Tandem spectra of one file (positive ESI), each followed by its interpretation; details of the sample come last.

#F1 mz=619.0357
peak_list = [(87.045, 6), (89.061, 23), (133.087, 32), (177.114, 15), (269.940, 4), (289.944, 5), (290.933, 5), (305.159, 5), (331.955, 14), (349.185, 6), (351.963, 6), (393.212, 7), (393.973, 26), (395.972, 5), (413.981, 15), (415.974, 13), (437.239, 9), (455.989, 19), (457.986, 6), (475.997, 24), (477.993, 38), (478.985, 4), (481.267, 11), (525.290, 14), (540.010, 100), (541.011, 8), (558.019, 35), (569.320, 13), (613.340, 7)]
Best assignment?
Likely inorganic or metal-containing ion. (p = 0.80). Observed at 257 s.

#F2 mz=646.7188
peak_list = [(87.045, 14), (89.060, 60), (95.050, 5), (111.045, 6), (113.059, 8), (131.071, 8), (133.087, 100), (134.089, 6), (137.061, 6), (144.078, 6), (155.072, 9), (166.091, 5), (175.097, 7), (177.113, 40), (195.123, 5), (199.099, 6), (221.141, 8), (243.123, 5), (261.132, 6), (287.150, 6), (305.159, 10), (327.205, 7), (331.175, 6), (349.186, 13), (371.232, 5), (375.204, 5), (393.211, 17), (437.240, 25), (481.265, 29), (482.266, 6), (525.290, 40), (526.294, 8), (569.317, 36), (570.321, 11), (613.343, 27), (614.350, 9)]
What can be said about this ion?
By mass alone: 89.060 C4H9O2+, 87.045 C4H7O2+. Observed at 258 s.

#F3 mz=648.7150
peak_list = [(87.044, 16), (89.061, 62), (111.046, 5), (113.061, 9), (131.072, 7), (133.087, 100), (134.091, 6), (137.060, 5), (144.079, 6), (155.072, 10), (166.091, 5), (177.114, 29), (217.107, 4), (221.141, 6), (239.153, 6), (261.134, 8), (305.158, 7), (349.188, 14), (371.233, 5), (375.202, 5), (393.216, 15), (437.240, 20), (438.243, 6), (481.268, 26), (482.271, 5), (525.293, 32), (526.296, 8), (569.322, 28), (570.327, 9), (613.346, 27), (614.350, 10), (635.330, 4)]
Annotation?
By mass alone: 113.061 C6H9O2+, 89.061 C4H9O2+, 87.044 C4H7O2+. Observed at 259 s.

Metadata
Organism: Homo sapiens
Acquired on: maXis
Study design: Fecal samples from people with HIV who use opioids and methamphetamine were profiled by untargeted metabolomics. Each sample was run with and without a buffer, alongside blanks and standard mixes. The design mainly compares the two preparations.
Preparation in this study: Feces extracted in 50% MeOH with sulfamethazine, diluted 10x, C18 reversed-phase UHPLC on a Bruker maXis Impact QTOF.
Method: C18 RP-UHPLC, Bruker maXis Impact
Material: feces
Clinical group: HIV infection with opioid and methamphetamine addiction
Treatment: with buffer
Extract: 50% methanol
Study: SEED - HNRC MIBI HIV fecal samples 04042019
